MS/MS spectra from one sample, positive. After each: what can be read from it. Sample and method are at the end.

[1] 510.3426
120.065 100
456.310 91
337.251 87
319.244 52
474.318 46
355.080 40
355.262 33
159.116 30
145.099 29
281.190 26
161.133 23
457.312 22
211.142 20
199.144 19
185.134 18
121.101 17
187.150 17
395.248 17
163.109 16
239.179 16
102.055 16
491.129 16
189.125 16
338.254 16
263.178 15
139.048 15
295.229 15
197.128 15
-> The ion is C28H48NO7+. This scan alone may not settle the call. Retention time: 4.3 min.

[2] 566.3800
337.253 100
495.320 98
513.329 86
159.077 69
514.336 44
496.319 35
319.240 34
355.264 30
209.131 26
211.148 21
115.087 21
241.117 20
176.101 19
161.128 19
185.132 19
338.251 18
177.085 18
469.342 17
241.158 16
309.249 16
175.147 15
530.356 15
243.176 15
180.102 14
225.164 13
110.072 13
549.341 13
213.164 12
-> Best ion formula, uncertain: C30H52N3O7+. This scan alone may not settle the call. Retention time: 4.2 min.

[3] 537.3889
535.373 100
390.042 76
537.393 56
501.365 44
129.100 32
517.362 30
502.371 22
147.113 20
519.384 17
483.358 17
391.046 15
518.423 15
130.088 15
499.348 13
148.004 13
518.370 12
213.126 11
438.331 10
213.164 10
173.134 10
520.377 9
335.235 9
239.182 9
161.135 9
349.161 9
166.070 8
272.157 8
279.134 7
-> Losses from the precursor: 3 H2O to 483.358. By mass alone: 147.113 C6H15N2O2+. Formula: undetermined. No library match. Retention time: 4.1 min.

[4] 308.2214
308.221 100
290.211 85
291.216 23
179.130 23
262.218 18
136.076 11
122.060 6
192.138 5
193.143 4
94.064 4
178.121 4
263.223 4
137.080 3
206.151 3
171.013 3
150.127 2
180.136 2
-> C18H30NO3+; most likely C18H29NO3 as [M+H]+. No structure assigned. This scan alone may not settle the call. (p = 0.71). Retention time: 4.2 min.
Structure candidates for C18H29NO3 [M+H]+, most likely first: O=C(O)CC1(CN2CC3(CCCCC3)CC2=O)CCCCC1 0.31 | 1-hydroxy-12-(5-hydroxy-6-methylpyridin-2-yl)dodecan-6-one, Cc1nc(CCCCCCC(=O)CCCCCO)ccc1O 0.06 | something else 0.63
Peak formulas, by exact mass: 94.064: C6H8N+ | 122.060: C7H8NO+ | 136.076: C8H10NO+ | 179.130: C11H17NO+• | 192.138: C12H18NO+ | 290.211: C18H28NO2+ (loss of H2O) | 308.221: precursor

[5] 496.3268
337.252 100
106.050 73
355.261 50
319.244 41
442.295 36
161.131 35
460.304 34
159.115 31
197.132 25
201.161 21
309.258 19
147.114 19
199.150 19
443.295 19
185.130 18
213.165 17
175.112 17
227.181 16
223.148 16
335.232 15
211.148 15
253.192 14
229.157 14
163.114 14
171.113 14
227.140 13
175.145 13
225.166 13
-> The ion is C27H46NO7+. This scan alone may not settle the call. (p = 0.98). Retention time: 4.3 min.
Peak formulas, by exact mass: 106.050: C3H8NO3+ | 161.131: C12H17+ | 175.112: C12H15O+ | 197.132: C15H17+ | 211.148: C16H19+ | 223.148: C17H19+ | 229.157: C16H21O+ | 337.252: C24H33O+ | 442.295: C27H40NO4+ (loss of 3 H2O) | 460.304: C27H42NO5+ (loss of 2 H2O)

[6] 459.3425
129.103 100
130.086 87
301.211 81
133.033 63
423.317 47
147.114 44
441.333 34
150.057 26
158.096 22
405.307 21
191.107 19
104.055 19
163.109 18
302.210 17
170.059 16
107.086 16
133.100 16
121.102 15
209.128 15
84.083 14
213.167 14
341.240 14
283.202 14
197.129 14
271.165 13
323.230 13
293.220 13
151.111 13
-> C24H47N2O6+; most likely C24H46N2O6 as [M+H]+. No structure assigned. (p = 0.82). Retention time: 3.9 min.
Peak formulas, by exact mass: 107.086: C8H11+ | 121.102: C9H13+ | 129.103: C6H13N2O+ | 130.086: C6H12NO2+ | 151.111: C10H15O+ | 158.096: C11H12N+ | 170.059: C11H8NO+ | 191.107: C12H15O2+ | 197.129: C10H17N2O2+ | 209.128: C11H17N2O2+ | 271.165: C13H23N2O4+ | 283.202: C15H27N2O3+ | 301.211: C15H29N2O4+

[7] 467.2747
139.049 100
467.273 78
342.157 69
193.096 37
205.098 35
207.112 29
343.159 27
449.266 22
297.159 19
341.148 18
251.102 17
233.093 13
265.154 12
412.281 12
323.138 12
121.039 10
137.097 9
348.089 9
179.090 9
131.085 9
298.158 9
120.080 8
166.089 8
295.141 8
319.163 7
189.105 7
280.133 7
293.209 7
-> By mass alone: 139.049 C6H7N2O2+. Formula: undetermined. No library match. Retention time: 4.0 min.

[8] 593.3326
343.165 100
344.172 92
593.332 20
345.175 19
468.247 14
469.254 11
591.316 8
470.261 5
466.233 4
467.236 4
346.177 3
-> C33H45N4O6+; most likely C33H44N4O6 as [M+H]+. No structure assigned. (p = 0.88). Retention time: 4.2 min.
Structure candidates for C33H44N4O6 [M+H]+, most likely first: CCC1=C(C)C(=O)NC1CC1=NC(=Cc2[nH]c(CC3NC(=O)C(CC)C3C)c(C)c2CCC(=O)O)C(CCC(=O)O)=C1C (in silico) 0.12 | CCC=C(C)C(Cc1[nH]c(C=C2N=C(CC3NC(=O)C(C)=C3CC)C(C)=C2CCC(=O)O)c(CCC(=O)O)c1C)NC=O 0.04 | something else 0.84
Peak formulas, by exact mass: 343.165: C19H23N2O4+ | 344.172: C19H24N2O4+• | 468.247: C26H34N3O5+ | 593.332: precursor

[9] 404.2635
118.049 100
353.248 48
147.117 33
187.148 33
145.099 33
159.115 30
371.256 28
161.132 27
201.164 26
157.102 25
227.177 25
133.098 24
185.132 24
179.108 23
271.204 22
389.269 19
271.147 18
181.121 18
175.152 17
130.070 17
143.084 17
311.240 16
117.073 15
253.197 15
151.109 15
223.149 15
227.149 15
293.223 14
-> By mass alone: 147.117 C11H15+. Formula: undetermined. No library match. Retention time: 4.2 min.

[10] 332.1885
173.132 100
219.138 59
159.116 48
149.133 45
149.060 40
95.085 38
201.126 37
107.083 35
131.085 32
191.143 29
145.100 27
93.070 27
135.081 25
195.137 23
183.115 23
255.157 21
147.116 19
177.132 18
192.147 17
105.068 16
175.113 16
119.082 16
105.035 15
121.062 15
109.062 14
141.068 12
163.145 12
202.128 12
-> Best ion formula, uncertain: C16H30NO4S+. This scan alone may not settle the call. (p = 0.89). Retention time: 4.1 min.
Peak formulas, by exact mass: 93.070: C7H9+ | 95.085: C7H11+ | 131.085: C10H11+ | 147.116: C11H15+ | 149.060: C9H9O2+ | 149.133: C11H17+ | 159.116: C12H15+ | 173.132: C13H17+ | 191.143: C13H19O+ | 195.137: C12H19O2+ | 201.126: C14H17O+ | 219.138: C14H19O2+

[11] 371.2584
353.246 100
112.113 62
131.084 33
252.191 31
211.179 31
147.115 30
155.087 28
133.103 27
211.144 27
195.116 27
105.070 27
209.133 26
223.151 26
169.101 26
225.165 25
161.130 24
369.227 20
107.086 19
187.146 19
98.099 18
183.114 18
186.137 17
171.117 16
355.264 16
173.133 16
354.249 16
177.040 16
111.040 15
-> Best ion formula, uncertain: C24H35O3+. Retention time: 4.3 min.

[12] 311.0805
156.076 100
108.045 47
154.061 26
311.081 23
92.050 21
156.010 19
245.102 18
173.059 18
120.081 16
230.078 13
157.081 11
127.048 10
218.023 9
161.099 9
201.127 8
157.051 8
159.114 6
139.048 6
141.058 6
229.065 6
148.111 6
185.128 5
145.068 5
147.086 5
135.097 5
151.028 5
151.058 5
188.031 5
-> [M+H]+ of C12H14N4O4S; best candidate, uncertain: Sulfadimethoxine, COc1cc(NS(=O)(=O)c2ccc(N)cc2)nc(OC)n1. Likely class: Benzene and substituted derivatives. (p = 0.59). Retention time: 3.9 min.
Structure candidates for C12H14N4O4S [M+H]+, most likely first: Sulfadimethoxine, COc1cc(NS(=O)(=O)c2ccc(N)cc2)nc(OC)n1 0.59 | Sulfadoxine, COc1ncnc(NS(=O)(=O)c2ccc(N)cc2)c1OC 0.16 | sulphamoprine, COc1cc(OC)nc(NS(=O)(=O)c2ccc(N)cc2)n1 0.14 | something else 0.11
Peak formulas, by exact mass: 92.050: C6H6N+ | 108.045: C6H6NO+ | 120.081: C8H10N+ | 154.061: C6H8N3O2+ | 156.010: C6H6NO2S+ | 156.076: C6H10N3O2+ | 157.051: C8H5N4+ | 218.023: C6H8N3O4S+ (loss of C6H7N) | 245.102: C12H13N4O2+ (loss of H2O2S) | 311.081: precursor

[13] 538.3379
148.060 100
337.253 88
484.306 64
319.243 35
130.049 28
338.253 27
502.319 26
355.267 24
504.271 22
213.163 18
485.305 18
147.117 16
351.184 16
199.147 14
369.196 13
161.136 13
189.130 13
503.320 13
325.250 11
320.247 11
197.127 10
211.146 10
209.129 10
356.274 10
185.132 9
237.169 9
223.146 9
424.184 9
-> The ion is C29H48NO8+. This scan alone may not settle the call. Retention time: 4.4 min.

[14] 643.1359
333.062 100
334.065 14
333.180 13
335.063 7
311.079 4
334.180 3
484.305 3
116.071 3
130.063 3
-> Best ion formula, uncertain: C24H28N8NaO8S2+. (p = 0.79). Retention time: 3.8 min.

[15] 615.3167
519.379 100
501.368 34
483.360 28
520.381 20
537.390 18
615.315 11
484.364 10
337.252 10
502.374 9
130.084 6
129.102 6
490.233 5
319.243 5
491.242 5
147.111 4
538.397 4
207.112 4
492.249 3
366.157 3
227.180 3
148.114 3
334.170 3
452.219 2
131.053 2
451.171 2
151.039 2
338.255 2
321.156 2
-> Best ion formula, uncertain: C33H44N4NaO6+. This scan alone may not settle the call. Some main peaks are unassigned, so the spectrum may be mixed. Retention time: 4.2 min.

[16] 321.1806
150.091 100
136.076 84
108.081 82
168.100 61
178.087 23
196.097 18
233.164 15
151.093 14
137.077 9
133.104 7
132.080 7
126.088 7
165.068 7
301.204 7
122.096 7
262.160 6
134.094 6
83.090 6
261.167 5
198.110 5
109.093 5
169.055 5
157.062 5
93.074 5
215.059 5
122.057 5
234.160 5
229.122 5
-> C17H25N2O4+; most likely C17H24N2O4 as [M+H]+. No structure assigned. This scan alone may not settle the call. (p = 0.79). Retention time: 4.0 min.
Peak formulas, by exact mass: 108.081: C7H10N+ | 122.096: C8H12N+ | 132.080: C9H10N+ | 136.076: C8H10NO+ | 150.091: C9H12NO+ | 196.097: C10H14NO3+ | 229.122: C15H17O2+ (loss of C2H8N2O2) | 233.164: C14H21N2O+ (loss of C3H4O3)

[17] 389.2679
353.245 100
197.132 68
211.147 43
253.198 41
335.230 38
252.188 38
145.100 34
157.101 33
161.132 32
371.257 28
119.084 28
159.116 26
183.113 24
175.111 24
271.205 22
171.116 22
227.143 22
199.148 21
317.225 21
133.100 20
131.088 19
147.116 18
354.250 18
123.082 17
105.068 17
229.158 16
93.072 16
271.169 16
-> The ion is C24H37O4+. Likely class: Steroids and steroid derivatives. (p = 0.99). Retention time: 4.0 min.
Peak formulas, by exact mass: 145.100: C11H13+ | 147.116: C11H15+ | 157.101: C12H13+ | 159.116: C12H15+ | 161.132: C12H17+ | 171.116: C13H15+ | 175.111: C12H15O+ | 197.132: C15H17+ | 199.148: C15H19+ | 211.147: C16H19+ | 227.143: C16H19O+ | 229.158: C16H21O+ | 271.169: C18H23O2+ | 271.205: C19H27O+ | 317.225: C24H29+ (loss of H8O4) | 371.257: C24H35O3+ (loss of H2O)

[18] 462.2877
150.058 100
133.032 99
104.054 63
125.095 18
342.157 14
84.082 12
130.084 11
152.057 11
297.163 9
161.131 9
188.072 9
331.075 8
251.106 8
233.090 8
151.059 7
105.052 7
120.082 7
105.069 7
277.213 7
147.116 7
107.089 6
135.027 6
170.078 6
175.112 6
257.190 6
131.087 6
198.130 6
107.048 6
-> Best ion formula, uncertain: C23H44NO6S+. This scan alone may not settle the call. (p = 0.78). Retention time: 3.9 min.
Peak formulas, by exact mass: 105.069: C8H9+ | 107.048: C7H7O+ | 125.095: C8H13O+ | 133.032: C5H9O2S+ | 147.116: C11H15+ | 150.058: C5H12NO2S+ | 161.131: C12H17+ | 175.112: C12H15O+ | 198.130: C11H20NS+

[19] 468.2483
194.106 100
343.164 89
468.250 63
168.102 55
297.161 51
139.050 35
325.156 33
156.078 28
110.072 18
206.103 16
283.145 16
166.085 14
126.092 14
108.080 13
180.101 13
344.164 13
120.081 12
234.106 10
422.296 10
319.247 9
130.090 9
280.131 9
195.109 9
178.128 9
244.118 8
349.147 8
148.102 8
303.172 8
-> Best ion formula, uncertain: C26H34N3O5+. This scan alone may not settle the call. Retention time: 4.1 min.

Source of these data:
Sample origin: Mus musculus
Mass spectrometer: impact
Sample: material: caecum tissue; method: C18 RP-UHPLC, Bruker Maxis Impact, positive ESI; extract: methanol-water (1:1); health: healthy
Study: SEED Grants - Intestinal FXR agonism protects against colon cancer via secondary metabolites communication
